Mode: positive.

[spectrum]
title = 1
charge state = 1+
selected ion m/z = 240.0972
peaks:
61.040 ... 605;
70.065 ... 565 "C4H8N+";
81.034 ... 125 "C5H5O+";
89.060 ... 126 "C4H9O2+";
105.033 ... 704 "C7H5O+";
114.066 ... 874 "C4H8N3O+";
133.086 ... 73;
134.097 ... 162 "C9H12N+";
140.045 ... 209 "C5H6N3O2+";
161.052 ... 176;
165.102 ... 315 "C9H13N2O+ loss of CHNO3";
170.974 ... 183;
179.062 ... 138;
180.065 ... 210 "C9H10NO3+ loss of CH4N2O";
188.984 ... 83;
194.092 ... 583 "C9H12N3O2+ loss of CH2O2";
194.118 ... 74;
198.969 ... 184;
216.980 ... 497;
222.088 ... 74 "C10H12N3O3+ loss of H2O";
234.990 ... 202;
240.098 ... 1000 "precursor"
Result: Ion formula probably C10H14N3O4+. Retention time: 0.1 min.

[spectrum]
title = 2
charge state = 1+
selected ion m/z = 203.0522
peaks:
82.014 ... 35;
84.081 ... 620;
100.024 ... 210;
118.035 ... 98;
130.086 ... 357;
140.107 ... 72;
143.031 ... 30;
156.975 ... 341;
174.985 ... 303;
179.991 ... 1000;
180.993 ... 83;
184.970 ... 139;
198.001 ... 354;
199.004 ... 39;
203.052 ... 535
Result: No formula scored well. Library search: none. Retention time: 0.2 min.

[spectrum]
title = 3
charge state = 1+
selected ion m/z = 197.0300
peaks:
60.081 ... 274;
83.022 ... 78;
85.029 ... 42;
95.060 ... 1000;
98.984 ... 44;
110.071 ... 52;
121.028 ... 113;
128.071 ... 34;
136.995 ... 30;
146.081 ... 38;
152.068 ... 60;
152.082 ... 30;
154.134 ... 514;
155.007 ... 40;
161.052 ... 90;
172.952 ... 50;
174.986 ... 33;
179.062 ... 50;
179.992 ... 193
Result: No formula scored well. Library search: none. Retention time: 0.2 min.

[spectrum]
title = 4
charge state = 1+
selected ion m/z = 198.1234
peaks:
60.081 ... 265 "C3H10N+";
80.948 ... 224;
82.945 ... 31;
83.022 ... 89;
95.060 ... 854 "C5H7N2+";
99.044 ... 34;
110.071 ... 1000 "C5H8N3+ loss of C4H8O2";
140.068 ... 115;
152.069 ... 85;
152.082 ... 478 "C7H10N3O+ loss of C2H6O";
154.134 ... 439 "C8H16N3+ loss of CO2";
155.007 ... 36;
156.077 ... 458 "C6H10N3O2+ loss of C3H6";
161.052 ... 213;
162.053 ... 47;
163.049 ... 52;
171.088 ... 49;
179.062 ... 107;
180.038 ... 47;
180.063 ... 31;
180.077 ... 69;
198.124 ... 116 "precursor"
Result: C9H16N3O2+; most likely C9H15N3O2 as [M+H]+. No structure assigned. Retention time: 0.2 min.

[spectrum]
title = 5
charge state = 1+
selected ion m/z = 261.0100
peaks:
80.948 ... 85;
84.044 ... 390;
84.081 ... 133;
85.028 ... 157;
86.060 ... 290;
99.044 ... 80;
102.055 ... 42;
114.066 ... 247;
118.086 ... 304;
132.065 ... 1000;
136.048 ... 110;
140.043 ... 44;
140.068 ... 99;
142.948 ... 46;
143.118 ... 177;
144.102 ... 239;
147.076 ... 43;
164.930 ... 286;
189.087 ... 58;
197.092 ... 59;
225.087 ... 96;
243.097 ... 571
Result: No formula scored well. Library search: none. Retention time: 0.3 min.

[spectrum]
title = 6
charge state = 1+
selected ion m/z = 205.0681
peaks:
60.081 ... 159;
85.028 ... 1000 "C4H5O2+";
86.032 ... 72;
144.102 ... 32;
145.049 ... 131 "C6H9O4+ loss of H5NaO2";
205.068 ... 406 "precursor"
Result: [M+Na]+ of C6H14O6; probably Mannitol, OCC(O)C(O)C(O)C(O)CO or a near isomer. Retention time: 0.3 min.
Structure candidates for C6H14O6 [M+Na]+, most likely first: Mannitol, OCC(O)C(O)C(O)C(O)CO: 0.83; none of these: 0.17

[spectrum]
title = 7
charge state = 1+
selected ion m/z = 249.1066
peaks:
118.086 ... 233 "C5H12NO2+";
136.048 ... 1000 "C4H7N3NaO+";
144.102 ... 34;
147.025 ... 176;
161.052 ... 47;
165.036 ... 41;
189.047 ... 96
Result: Ion formula probably C8H14N6NaO2+. Retention time: 0.3 min.

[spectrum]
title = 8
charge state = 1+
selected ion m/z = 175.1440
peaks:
60.056 ... 150;
61.040 ... 66;
70.065 ... 217 "C4H8N+";
71.049 ... 68 "C4H7O+";
84.081 ... 1000 "C5H10N+ loss of C3H9NO2";
85.065 ... 38;
88.039 ... 109 "C3H6NO2+ loss of C5H13N";
97.028 ... 43;
112.076 ... 97 "C6H10NO+ loss of C2H9NO";
114.055 ... 82;
114.066 ... 47;
115.039 ... 51;
116.070 ... 139 "C5H10NO2+ loss of C3H9N";
117.055 ... 36;
130.086 ... 692 "C6H12NO2+ loss of C2H7N";
130.097 ... 205;
130.122 ... 164 "C7H16NO+ loss of CH3NO";
134.045 ... 42;
134.081 ... 31;
158.081 ... 33;
158.117 ... 32;
175.144 ... 346 "precursor"
Result: C8H19N2O2+; most likely C8H18N2O2 as [M+H]+. No structure assigned. Likely class: Carboxylic acids and derivatives. Retention time: 0.3 min.

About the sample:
Source: Homo sapiens
MS platform: Q Exactive
Preparation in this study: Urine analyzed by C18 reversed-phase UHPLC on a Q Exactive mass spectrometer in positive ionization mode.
Sample: clinical group: type 1 diabetes; method: C18 RP-UHPLC positive mode, Q Exactive; material: urine
Project: SEED Grants - - Urine
